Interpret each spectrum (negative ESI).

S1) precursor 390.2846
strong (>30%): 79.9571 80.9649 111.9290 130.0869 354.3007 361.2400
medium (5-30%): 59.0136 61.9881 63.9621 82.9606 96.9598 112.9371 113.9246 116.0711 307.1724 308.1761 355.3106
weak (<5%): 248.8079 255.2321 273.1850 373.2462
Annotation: Low-mass fragments fit 130.0869 C6H12NO2-, 116.0711 C5H10NO2-, 59.0136 C2H3O2-. Eluted at 5.4 min. Energy setting: 30.

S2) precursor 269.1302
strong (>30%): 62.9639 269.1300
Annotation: Likely formula C14H23O3P ([M-H]-, ion C14H22O3P-). Estimated probability 0.90. Eluted at 5.4 min. Energy setting: 30.

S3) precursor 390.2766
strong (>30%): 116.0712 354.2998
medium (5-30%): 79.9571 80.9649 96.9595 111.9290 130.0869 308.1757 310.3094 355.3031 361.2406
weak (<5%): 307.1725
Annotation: Tentatively N-Palmitoyl valine, CCCCCCCCCCCCCCCC(=O)NC(C(=O)O)C(C)C or a related isomer (C21H41NO3, [M+Cl]-). Another ion of the same compound would help confirm this. Estimated probability 0.59. Eluted at 5.5 min. Energy setting: 30.
Peak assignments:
  m/z 116.0712 C5H10NO2-
  m/z 130.0869 C6H12NO2-
  m/z 310.3094 C20H40NO- loss of CHClO2
  m/z 354.2998 C21H40NO3- loss of HCl

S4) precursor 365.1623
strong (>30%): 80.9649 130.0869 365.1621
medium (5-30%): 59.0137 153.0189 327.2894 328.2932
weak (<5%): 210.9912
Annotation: Low-mass fragments fit 130.0869 C6H12NO2-, 59.0137 C2H3O2-. The spectrum may be mixed. Eluted at 5.4 min. Energy setting: 30.

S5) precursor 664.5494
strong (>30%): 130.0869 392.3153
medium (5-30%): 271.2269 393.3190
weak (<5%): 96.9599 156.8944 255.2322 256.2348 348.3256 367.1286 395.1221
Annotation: Tentative composition C40H74NO6-. Estimated probability 0.51. Eluted at 5.4 min. Energy setting: 30.
Peak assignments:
  m/z 130.0869 C6H12NO2-
  m/z 271.2269 C16H31O3-
  m/z 392.3153 C24H42NO3-

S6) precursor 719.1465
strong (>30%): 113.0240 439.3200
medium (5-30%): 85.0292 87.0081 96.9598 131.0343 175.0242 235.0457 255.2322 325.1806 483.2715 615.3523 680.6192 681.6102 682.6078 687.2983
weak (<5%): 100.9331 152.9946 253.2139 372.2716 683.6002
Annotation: Low-mass fragments fit 131.0343 C5H7O4-, 113.0240 C5H5O3-, 87.0081 C3H3O3-, 85.0292 C4H5O2-. Eluted at 5.5 min. Energy setting: 30.

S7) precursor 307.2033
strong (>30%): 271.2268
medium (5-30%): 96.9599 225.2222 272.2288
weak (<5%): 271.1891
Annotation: Tentatively hydroxyhexadecanoate, CCCCCCCCCCCCCCC(O)C(=O)O or a related isomer (C16H32O3, [M+Cl]-). Estimated probability 0.56. Eluted at 5.4 min. Energy setting: 30.
Possible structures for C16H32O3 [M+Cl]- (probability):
  hydroxyhexadecanoate, CCCCCCCCCCCCCCC(O)C(=O)O (0.28)
  7-hydroxyhexadecanoic acid, CCCCCCCCCC(O)CCCCCC(=O)O (0.09)
  16-hydroxypalmitic acid, O=C(O)CCCCCCCCCCCCCCCO (0.09)
  none of these (0.54)
Peak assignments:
  m/z 225.2222 C15H29O- loss of CH3ClO2
  m/z 271.2268 C16H31O3- loss of HCl

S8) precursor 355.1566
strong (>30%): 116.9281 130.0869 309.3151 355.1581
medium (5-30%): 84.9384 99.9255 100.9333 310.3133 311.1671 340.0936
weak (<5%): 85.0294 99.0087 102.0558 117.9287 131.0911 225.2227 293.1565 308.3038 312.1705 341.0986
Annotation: Tentative composition C18H27O5S-. Another ion of the same compound would help confirm this. Eluted at 5.4 min. Energy setting: 30.

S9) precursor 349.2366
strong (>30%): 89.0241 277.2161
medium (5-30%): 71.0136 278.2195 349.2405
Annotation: Tentatively the lipid FA 16:3 ester of 3-hydroxypentanoic acid (C21H34O4, [M-H]-). Estimated probability 0.51. Eluted at 5.4 min. Energy setting: 30.
Peak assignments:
  m/z 71.0136 C3H3O2-
  m/z 89.0241 C3H5O3-
  m/z 277.2161 C18H29O2- loss of C3H4O2
  m/z 349.2405 C21H33O4- (precursor)

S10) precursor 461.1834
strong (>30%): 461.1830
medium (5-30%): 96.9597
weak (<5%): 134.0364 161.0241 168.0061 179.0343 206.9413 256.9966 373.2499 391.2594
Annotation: Tentative formulas, best first: C21H33O9S- 0.33. Eluted at 5.4 min. Energy setting: 30.

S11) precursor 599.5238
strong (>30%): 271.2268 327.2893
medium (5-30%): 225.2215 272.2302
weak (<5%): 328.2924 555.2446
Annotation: Tentative formulas, best first: C36H71O6- 0.84. Under C36H71O6-: main product ions: 327.2893 C20H39O3-, 271.2268 C16H31O3-, 225.2215 C15H29O-. Eluted at 5.4 min. Energy setting: 30.

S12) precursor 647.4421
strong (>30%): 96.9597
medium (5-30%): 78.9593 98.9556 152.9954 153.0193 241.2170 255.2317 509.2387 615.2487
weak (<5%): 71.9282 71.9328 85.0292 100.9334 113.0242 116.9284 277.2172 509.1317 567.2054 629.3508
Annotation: Tentative composition C38H64O6P-. Another ion of the same compound would help confirm this. Eluted at 5.4 min. Energy setting: 30.

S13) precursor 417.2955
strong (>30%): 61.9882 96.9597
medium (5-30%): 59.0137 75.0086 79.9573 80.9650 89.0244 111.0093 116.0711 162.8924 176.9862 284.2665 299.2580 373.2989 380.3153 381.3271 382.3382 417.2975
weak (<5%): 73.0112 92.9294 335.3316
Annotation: Low-mass fragments fit 116.0711 C5H10NO2-, 89.0244 C3H5O3-, 75.0086 C2H3O3-, 59.0137 C2H3O2-. Eluted at 5.5 min. Energy setting: 30.

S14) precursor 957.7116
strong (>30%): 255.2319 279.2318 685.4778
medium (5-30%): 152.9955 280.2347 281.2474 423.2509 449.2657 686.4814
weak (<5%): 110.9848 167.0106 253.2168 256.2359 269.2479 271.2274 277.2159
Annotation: Tentative composition C54H102O11P-. Estimated probability 0.59. Eluted at 5.4 min. Energy setting: 30.
Peak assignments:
  m/z 110.9848 CH4O4P-
  m/z 152.9955 C3H6O5P-
  m/z 255.2319 C16H31O2-
  m/z 269.2479 C17H33O2-
  m/z 277.2159 C18H29O2-
  m/z 279.2318 C18H31O2-
  m/z 281.2474 C18H33O2-
  m/z 423.2509 C20H40O7P-
  m/z 449.2657 C22H42O7P-
  m/z 685.4778 C38H70O8P-

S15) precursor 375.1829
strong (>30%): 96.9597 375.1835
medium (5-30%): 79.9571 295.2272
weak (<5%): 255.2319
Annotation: Tentative composition C18H31O6S-. Estimated probability 0.53. Eluted at 5.5 min. Energy setting: 30.
Peak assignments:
  m/z 96.9597 HO4S-
  m/z 295.2272 C18H31O3- loss of SO3
  m/z 375.1835 C18H31O6S- (precursor)

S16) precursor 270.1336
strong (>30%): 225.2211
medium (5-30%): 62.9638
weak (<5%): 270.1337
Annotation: Composition C14H22O3P-; not identified further. What was isolated is the M+1 isotope of that ion. Eluted at 5.4 min. Energy setting: 30.

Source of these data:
Species: Medicago sativa (alfalfa silage)
Mass spectrometer: Thermo Orbitrap Exploris 120
Treatment: no inoculation (water spray control)
Material: alfalfa silage
Method: negative mode
Sample: chromatography: Reversed phase; Phenomenex Kinetex HILIC (50 x 2.1 mm, 2.6 μm); sample source: CK Silage
Title: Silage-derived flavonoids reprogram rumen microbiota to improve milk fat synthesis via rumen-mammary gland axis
